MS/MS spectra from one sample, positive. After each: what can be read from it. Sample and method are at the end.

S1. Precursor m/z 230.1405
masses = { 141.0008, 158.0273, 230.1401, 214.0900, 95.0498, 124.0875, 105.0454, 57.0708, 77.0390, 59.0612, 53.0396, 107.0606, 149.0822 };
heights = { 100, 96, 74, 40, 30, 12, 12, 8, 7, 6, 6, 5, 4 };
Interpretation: Tentative composition C12H16N5+. This spectrum alone may not be enough to confirm it. Much of the strong signal is not assigned to this ion. Observed at 0.1 min.

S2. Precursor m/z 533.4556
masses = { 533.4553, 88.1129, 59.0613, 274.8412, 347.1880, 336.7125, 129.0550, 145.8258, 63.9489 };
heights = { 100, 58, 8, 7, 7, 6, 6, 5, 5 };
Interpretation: The ion is C32H62NaO4+. This ion alone may not settle the call. Observed at 0.1 min.

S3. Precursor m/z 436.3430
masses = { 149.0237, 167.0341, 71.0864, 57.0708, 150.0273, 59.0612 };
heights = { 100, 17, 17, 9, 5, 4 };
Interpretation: Ion C26H46NO4+, likely [M+NH4]+ of C26H42O4; structure open. Confidence 0.93. Observed at 0.2 min.
Peak formulas, by exact mass: 57.0708 = C4H9+ | 71.0864 = C5H11+ | 149.0237 = C8H5O3+ | 167.0341 = C8H7O4+
Candidates for C26H42O4 [M+NH4]+, with the chance of each: Dinonyl phthalate, CCCCCCCCCOC(=O)c1ccccc1C(=O)OCCCCCCCCC, p=11% | Octyl decyl phthalate, CCCCCCCCCCOC(=O)c1ccccc1C(=O)OCCCCCCCC, p=5% | 1-O-heptyl 2-O-undecyl benzene-1,2-dicarboxylate, CCCCCCCCCCCOC(=O)c1ccccc1C(=O)OCCCCCCC, p=4% | bis(2-ethylheptyl) benzene-1,2-dicarboxylate, CCCCCC(CC)COC(=O)c1ccccc1C(=O)OCC(CC)CCCCC, p=3% | none of these, p=77%

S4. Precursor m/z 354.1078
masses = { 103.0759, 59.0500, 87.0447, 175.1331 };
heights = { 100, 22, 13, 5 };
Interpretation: By mass alone: 103.0759 C5H11O2+, 87.0447 C4H7O2+, 59.0500 C3H7O+. No formula scored well. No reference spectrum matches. Observed at 0.2 min.

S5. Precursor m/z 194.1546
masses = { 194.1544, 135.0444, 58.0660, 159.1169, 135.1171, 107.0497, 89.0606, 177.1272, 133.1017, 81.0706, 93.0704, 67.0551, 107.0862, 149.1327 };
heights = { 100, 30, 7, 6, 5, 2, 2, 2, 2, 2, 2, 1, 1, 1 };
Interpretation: Ion C12H20NO+, likely [M+H]+ of C12H19NO; structure open. Observed at 0.3 min.

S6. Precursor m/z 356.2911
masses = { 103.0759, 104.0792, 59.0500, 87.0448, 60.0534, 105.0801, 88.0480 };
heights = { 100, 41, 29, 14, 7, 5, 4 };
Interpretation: By mass alone: 103.0759 C5H11O2+, 87.0448 C4H7O2+, 59.0500 C3H7O+. No formula scored well. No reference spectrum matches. Observed at 0.3 min.

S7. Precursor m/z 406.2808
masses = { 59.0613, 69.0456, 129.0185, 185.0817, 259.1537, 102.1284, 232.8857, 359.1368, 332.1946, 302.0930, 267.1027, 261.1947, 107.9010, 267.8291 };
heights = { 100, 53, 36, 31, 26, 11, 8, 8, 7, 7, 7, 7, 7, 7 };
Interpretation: Tentative composition C20H40NO7+. This spectrum alone may not be enough to confirm it. Much of the strong signal is not assigned to this ion. Observed at 0.3 min.

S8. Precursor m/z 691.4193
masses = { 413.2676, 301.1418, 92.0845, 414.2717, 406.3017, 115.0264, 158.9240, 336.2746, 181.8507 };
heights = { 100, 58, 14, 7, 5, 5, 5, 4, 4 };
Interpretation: Tentative composition C40H60NaO8+. A better scan would help confirm this. Confidence 0.70. Observed at 0.3 min.
Peak formulas, by exact mass: 301.1418 = C16H22NaO4+ | 413.2676 = C24H38NaO4+

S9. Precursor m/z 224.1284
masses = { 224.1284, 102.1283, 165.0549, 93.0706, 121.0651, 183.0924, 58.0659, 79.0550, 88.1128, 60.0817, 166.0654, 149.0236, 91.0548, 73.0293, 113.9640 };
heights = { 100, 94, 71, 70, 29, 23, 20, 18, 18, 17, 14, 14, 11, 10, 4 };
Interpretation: The ion is C12H18NO3+. Confidence 1.00. Observed at 0.3 min.
Peak formulas, by exact mass: 58.0659 = C3H8N+ | 60.0817 = C3H10N+ | 73.0293 = C3H5O2+ | 79.0550 = C6H7+ | 88.1128 = C5H14N+ | 91.0548 = C7H7+ | 93.0706 = C7H9+ | 121.0651 = C8H9O+ | 165.0549 = C9H9O3+ (loss of C3H9N) | 224.1284 = C12H18NO3+ precursor

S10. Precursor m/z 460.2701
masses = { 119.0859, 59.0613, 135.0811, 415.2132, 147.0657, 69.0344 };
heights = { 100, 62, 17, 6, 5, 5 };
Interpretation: By mass alone: 135.0811 C9H11O+, 119.0859 C9H11+, 59.0613 C2H7N2+. No formula scored well. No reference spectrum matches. Observed at 0.3 min.

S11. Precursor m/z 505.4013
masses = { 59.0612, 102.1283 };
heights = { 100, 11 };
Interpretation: Tentative composition C30H53N2O4+. This ion alone may not settle the call. Confidence 0.51. Observed at 0.3 min.
Peak formulas, by exact mass: 59.0612 = C2H7N2+ | 102.1283 = C6H16N+

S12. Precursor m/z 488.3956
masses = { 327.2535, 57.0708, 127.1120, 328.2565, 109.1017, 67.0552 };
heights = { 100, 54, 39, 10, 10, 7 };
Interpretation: Tentative composition C27H54NO6+. Observed at 0.4 min.
Peak formulas, by exact mass: 57.0708 = C4H9+ | 67.0552 = C5H7+ | 109.1017 = C8H13+ | 127.1120 = C8H15O+ | 327.2535 = C19H35O4+

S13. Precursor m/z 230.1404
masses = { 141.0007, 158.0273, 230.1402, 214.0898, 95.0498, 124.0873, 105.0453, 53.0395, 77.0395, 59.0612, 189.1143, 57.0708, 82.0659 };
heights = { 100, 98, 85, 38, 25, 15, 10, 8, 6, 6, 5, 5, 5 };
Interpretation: Tentative composition C12H16N5+. This spectrum alone may not be enough to confirm it. Much of the strong signal is not assigned to this ion. Observed at 0.5 min.

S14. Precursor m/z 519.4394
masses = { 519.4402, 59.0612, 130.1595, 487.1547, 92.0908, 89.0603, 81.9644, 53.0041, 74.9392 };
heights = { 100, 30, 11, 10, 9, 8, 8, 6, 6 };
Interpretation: The ion is C31H60NaO4+. This ion alone may not settle the call. Observed at 0.5 min.

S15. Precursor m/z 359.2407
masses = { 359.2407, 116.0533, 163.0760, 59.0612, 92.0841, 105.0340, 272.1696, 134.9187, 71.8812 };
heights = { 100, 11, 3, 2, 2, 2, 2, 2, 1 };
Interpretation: The ion is C17H36NaO6+. This ion alone may not settle the call. Observed at 0.6 min.

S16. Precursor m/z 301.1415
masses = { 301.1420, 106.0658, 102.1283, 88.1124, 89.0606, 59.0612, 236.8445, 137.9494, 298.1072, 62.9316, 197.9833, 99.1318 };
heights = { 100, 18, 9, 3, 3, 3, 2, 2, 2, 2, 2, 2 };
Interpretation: The ion is C16H22NaO4+. This ion alone may not settle the call. Observed at 0.6 min.

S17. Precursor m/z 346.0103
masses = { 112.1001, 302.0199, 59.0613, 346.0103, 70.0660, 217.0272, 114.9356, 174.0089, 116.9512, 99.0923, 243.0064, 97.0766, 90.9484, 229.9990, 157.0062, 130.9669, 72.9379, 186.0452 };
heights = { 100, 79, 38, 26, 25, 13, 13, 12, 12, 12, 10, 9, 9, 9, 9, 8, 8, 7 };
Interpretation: Probably not a sample metabolite as such: iron adduct ion, FeC10H14N2O8+. Confidence 0.56. Observed at 0.6 min.

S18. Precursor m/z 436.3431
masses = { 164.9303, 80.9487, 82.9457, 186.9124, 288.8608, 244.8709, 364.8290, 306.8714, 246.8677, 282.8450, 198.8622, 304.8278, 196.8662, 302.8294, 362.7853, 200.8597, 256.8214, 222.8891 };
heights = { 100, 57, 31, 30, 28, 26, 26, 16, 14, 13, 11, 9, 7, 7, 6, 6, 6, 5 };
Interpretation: The ion is C26H46NO4+. A better scan would help confirm this. Much of the strong signal is not assigned to this ion. Observed at 0.7 min.

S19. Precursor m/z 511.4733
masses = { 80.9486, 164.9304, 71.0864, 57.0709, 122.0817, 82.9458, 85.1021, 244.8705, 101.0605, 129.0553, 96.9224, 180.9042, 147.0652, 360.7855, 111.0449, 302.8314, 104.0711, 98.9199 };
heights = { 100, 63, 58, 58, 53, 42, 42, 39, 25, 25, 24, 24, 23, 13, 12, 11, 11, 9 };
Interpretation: The ion is C32H63O4+. A better scan would help confirm this. Much of the strong signal is not assigned to this ion. Observed at 0.7 min.

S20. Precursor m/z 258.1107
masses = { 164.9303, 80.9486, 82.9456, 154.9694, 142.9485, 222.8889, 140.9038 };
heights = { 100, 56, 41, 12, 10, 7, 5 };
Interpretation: Reads as inorganic or metal-containing ion. Confidence 0.80. Observed at 0.7 min.

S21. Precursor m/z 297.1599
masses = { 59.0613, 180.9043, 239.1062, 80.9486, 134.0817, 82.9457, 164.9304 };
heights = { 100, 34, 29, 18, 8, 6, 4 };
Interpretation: By mass alone: 134.0817 C5H12NO3+, 59.0613 C2H7N2+. No formula scored well. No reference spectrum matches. Observed at 0.7 min.

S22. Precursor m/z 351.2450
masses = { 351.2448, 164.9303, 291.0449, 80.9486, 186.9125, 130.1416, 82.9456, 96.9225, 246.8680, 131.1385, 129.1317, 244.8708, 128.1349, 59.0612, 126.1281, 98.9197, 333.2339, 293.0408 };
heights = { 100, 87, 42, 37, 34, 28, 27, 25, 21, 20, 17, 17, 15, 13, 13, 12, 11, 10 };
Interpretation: By mass alone: 126.1281 C8H16N+, 59.0612 C2H7N2+. No formula scored well. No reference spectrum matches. Observed at 0.7 min.

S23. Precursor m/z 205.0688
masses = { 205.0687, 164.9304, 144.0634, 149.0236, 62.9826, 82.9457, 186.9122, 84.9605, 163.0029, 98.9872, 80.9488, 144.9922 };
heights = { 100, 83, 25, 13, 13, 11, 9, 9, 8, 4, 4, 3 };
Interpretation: The ion is C6H14NaO6+. A better scan would help confirm this. Observed at 0.7 min.

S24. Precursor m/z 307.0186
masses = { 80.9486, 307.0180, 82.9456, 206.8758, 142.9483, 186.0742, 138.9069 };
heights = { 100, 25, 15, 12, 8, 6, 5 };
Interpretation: Reads as inorganic or metal-containing ion. Confidence 0.80. Observed at 0.7 min.

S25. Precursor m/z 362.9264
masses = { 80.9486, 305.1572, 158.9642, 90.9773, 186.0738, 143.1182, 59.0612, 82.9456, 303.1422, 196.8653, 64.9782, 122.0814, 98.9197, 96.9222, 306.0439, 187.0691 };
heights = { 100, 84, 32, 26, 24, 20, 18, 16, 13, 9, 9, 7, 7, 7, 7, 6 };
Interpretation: Reads as inorganic or metal-containing ion. A better scan would help confirm this. Confidence 0.78. Observed at 0.7 min.

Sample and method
Organism: Homo sapiens
Study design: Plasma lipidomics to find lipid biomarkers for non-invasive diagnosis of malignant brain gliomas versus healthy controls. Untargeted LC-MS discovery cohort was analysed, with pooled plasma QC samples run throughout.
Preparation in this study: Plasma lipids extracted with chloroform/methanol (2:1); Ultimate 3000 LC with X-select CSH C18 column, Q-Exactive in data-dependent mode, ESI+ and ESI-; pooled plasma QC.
Method: positive mode (ESI+)
Material: plasma
Extract: chloroform/methanol (2:1)
Project: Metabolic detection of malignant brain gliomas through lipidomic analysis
